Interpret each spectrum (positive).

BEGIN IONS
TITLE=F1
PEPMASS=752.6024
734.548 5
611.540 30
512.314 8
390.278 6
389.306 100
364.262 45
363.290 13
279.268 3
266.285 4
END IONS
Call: Candidate ion formulas, none certain: C44H82NO8+ (87% of fragment height). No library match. Elutes at 7.0 min.

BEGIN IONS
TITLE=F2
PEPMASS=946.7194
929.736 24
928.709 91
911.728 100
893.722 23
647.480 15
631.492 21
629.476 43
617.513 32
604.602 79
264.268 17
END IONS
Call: Composition C52H100NO13+; not identified further. A better scan would help confirm this. Elutes at 7.6 min.

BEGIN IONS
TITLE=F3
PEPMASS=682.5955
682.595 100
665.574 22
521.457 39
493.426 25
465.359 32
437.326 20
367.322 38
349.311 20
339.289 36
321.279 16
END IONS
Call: Likely formula C41H76O6 ([M+NH4]+, ion C41H80NO6+). Class: Glycerolipids. Estimated probability 0.76. Elutes at 6.9 min.
Assigned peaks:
321.279 C21H37O2+
339.289 C21H39O3+
349.311 C23H41O2+
367.322 C23H43O3+
493.426 C31H57O4+
521.457 C33H61O4+
665.574 C41H77O6+ loss of NH3
682.595 precursor

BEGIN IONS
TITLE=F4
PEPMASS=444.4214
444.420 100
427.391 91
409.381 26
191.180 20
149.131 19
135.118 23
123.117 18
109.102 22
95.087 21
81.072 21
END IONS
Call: Ion formula probably C30H54NO+. Estimated probability 0.53. Elutes at 6.6 min.
Assigned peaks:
109.102 C8H13+
123.117 C9H15+
135.118 C10H15+
191.180 C14H23+
409.381 C30H49+ loss of H2O + NH3
427.391 C30H51O+ loss of NH3
444.420 precursor

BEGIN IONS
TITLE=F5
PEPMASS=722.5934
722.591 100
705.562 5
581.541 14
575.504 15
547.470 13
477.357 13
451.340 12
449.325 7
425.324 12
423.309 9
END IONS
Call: No formula scored well. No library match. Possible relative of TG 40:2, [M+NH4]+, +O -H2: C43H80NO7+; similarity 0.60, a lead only. Elutes at 7.4 min.

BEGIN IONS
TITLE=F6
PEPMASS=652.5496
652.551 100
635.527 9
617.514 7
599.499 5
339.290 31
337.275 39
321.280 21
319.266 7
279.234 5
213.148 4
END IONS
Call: Likely formula C39H70O6 ([M+NH4]+, ion C39H74NO6+). Class: Glycerolipids. Estimated probability 0.95. Elutes at 6.0 min.
Assigned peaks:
213.148 C12H21O3+
279.234 C18H31O2+
319.266 C21H35O2+
321.280 C21H37O2+
337.275 C21H37O3+
339.290 C21H39O3+
617.514 C39H69O5+ loss of H2O + NH3
635.527 C39H71O6+ loss of NH3
652.551 precursor

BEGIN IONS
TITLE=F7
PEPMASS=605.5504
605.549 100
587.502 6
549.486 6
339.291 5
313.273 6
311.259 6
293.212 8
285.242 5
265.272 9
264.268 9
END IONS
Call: Ion formula probably C39H73O4+. Estimated probability 0.65. Elutes at 7.3 min.
Assigned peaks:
285.242 C17H33O3+
293.212 C18H29O3+
311.259 C19H35O3+
313.273 C19H37O3+
339.291 C21H39O3+
549.486 C35H65O4+ loss of C4H8
605.549 precursor

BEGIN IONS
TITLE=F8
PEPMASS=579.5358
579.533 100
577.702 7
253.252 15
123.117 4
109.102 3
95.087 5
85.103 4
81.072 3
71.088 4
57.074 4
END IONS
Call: Ion formula probably C37H71O4+. Elutes at 6.3 min.
Assigned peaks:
95.087 C7H11+
109.102 C8H13+
123.117 C9H15+
253.252 C17H33O+
579.533 precursor

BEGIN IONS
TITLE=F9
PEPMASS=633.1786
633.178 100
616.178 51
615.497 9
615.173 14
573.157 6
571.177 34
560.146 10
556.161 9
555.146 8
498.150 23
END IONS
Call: Precursor loses H2O to 615.173, C2H4O2 to 573.157. No formula scored well. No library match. Elutes at 7.5 min.

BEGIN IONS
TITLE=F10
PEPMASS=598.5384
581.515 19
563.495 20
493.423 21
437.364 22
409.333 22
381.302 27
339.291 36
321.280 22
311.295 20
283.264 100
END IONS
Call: Likely formula C36H68O5 ([M+NH4]+, ion C36H72NO5+). Class: Glycerolipids. Estimated probability 0.89. Elutes at 7.3 min.
Assigned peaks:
283.264 C18H35O2+
311.295 C20H39O2+
321.280 C21H37O2+
339.291 C21H39O3+
581.515 C36H69O5+ loss of NH3

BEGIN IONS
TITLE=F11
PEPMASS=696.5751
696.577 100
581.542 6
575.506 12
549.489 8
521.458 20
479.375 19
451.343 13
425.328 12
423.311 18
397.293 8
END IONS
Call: Ion formula probably C41H78NO7+. Estimated probability 0.53. Elutes at 7.3 min.
Assigned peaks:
397.293 C23H41O5+
423.311 C25H43O5+
425.328 C25H45O5+
451.343 C27H47O5+
479.375 C29H51O5+
521.458 C33H61O4+
549.489 C35H65O4+
575.506 C37H67O4+
696.577 precursor

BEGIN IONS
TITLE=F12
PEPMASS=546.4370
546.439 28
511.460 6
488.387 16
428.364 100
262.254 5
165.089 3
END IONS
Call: No formula scored well. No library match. Elutes at 7.0 min.

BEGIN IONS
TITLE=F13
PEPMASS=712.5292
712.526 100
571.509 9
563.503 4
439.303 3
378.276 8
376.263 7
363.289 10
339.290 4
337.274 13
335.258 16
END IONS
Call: Ion formula probably C40H75NO7P+. A better scan would help confirm this. Estimated probability 0.74. Elutes at 6.5 min.
Assigned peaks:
335.258 C21H35O3+
337.274 C21H37O3+
339.290 C21H39O3+
363.289 C23H39O3+
378.276 C19H41NO4P+
563.503 C36H67O4+
571.509 C38H67O3+
712.526 precursor

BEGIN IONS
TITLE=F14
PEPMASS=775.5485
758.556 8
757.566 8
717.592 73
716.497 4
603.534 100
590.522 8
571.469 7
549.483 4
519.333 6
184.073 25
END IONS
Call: Likely formula C42H79O10P ([M+H]+, ion C42H80O10P+). Class: Glycerophospholipids. Estimated probability 0.76. Elutes at 6.0 min.
Assigned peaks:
184.073 C9H12O4+•
519.333 C23H52O10P+
603.534 C39H71O4+

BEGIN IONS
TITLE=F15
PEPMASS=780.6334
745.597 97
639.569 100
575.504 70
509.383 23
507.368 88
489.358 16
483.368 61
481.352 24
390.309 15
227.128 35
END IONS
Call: Ion formula probably C46H86NO8+. Elutes at 7.1 min.
Assigned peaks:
227.128 C12H19O4+
481.352 C28H49O6+
483.368 C28H51O6+
507.368 C30H51O6+
509.383 C30H53O6+
575.504 C37H67O4+
639.569 C43H75O3+
745.597 C46H81O7+ loss of H2O + NH3

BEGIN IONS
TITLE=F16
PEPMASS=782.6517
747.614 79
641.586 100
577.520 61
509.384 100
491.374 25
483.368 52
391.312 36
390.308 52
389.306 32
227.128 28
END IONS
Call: Ion formula probably C46H88NO8+. Elutes at 7.6 min.
Assigned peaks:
227.128 C12H19O4+
389.306 C25H41O3+
483.368 C28H51O6+
509.384 C30H53O6+
577.520 C37H69O4+
641.586 C43H77O3+
747.614 C46H83O7+ loss of H2O + NH3

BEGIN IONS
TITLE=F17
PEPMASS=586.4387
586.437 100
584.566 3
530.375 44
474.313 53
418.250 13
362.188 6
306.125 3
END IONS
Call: Likely formula C36H60NO3P ([M+H]+, ion C36H61NO3P+). Class: Benzene and substituted derivatives. A better scan would help confirm this. Estimated probability 0.74. Elutes at 6.7 min.
Assigned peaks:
306.125 C16H21NO3P+
362.188 C20H29NO3P+
418.250 C24H37NO3P+
474.313 C28H45NO3P+
530.375 C32H53NO3P+ loss of C4H8
586.437 precursor

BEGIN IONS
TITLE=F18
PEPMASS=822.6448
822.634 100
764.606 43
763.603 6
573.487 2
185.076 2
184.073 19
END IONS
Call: Ion formula probably C45H90N3NaO6P+. Another ion of the same compound would help confirm this. Estimated probability 0.81. Elutes at 7.1 min.
Assigned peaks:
763.603 C44H85NaO6P+ loss of CH5N3

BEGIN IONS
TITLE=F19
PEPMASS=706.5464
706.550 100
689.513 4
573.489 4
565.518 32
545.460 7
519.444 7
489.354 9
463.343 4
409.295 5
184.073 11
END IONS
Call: Candidate ion formulas, none certain: C37H77N3O7P+ (82% of fragment height). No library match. Elutes at 6.8 min.

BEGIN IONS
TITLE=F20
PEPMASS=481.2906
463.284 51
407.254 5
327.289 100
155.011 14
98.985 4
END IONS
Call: A weak lead: LPG 17:0, C23H47O9P, [M+H-H2O]+. Estimated probability 0.59. Elutes at 6.3 min.
Assigned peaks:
98.985 H4O4P+
155.011 C3H8O5P+
327.289 C20H39O3+
407.254 C20H40O6P+ loss of C3H6O2
463.284 C23H44O7P+ loss of H2O

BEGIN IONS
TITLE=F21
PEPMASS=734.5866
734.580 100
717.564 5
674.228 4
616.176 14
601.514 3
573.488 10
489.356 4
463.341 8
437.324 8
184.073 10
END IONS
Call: Precursor loses NH3 to 717.564. No formula scored well. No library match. Elutes at 7.3 min.

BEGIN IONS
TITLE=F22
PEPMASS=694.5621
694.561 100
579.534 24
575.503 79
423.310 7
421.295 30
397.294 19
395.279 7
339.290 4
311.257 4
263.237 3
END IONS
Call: Candidate ion formulas, none certain: C41H76NO7+ (91% of fragment height). The first would be C41H75NO7 as [M+H]+. Assuming C41H76NO7+: assigned ions: 579.534 C37H71O4+, 575.503 C37H67O4+, 423.310 C25H43O5+, 421.295 C25H41O5+, 397.294 C23H41O5+, 395.279 C23H39O5+, 339.290 C21H39O3+, 311.257 C19H35O3+. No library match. Elutes at 7.4 min.

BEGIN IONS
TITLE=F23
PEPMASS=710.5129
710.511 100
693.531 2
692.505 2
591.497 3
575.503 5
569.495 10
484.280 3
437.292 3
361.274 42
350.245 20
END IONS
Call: Ion formula probably C40H73NO7P+. Elutes at 6.3 min.
Assigned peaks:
350.245 C17H37NO4P+
361.274 C23H37O3+
484.280 C25H43NO6P+
569.495 C38H65O3+
575.503 C37H67O4+
692.505 C40H71NO6P+ loss of H2O
710.511 precursor

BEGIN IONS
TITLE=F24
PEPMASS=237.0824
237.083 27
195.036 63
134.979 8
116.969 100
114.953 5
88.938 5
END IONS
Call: Probably not a sample metabolite as such: calcium adduct ion, CaC8H21O3S+. Estimated probability 0.93. Elutes at 7.4 min.

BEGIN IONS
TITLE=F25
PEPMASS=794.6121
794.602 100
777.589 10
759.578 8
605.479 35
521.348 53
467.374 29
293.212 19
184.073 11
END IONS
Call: Precursor loses NH3 to 777.589, H2O + NH3 to 759.578. No formula scored well. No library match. Elutes at 6.0 min.

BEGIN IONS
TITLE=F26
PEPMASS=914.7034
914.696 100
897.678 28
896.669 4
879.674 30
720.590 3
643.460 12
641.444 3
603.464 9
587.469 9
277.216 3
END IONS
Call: Precursor loses NH3 to 897.678, H2O + NH3 to 879.674. No formula scored well. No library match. Elutes at 7.0 min.

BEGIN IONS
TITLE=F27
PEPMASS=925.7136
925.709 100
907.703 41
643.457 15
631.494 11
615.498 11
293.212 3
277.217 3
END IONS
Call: Ion formula probably C55H98NaO9+. Another ion of the same compound would help confirm this. Estimated probability 0.59. Elutes at 7.4 min.
Assigned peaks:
277.217 C18H29O2+
293.212 C18H29O3+
907.703 C55H96NaO8+ loss of H2O
925.709 precursor

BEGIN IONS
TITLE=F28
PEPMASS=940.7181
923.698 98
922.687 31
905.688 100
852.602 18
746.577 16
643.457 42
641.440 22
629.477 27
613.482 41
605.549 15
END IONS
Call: Precursor loses NH3 to 923.698, H2O + NH3 to 905.688. No formula scored well. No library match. Elutes at 7.2 min.

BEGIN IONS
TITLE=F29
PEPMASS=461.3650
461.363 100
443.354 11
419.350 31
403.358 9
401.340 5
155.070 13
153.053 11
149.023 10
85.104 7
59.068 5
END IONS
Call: Precursor loses H2O to 443.354. No formula scored well. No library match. Elutes at 5.6 min.

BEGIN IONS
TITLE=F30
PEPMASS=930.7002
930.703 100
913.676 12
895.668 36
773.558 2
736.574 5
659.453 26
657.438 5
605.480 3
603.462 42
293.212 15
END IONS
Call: Precursor loses NH3 to 913.676, H2O + NH3 to 895.668. No formula scored well. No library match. Elutes at 6.4 min.

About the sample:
Organism or sample type: Homo sapiens
Material: white subcutaneous adipose tissue
Method: QTOF positive mode
Dataset: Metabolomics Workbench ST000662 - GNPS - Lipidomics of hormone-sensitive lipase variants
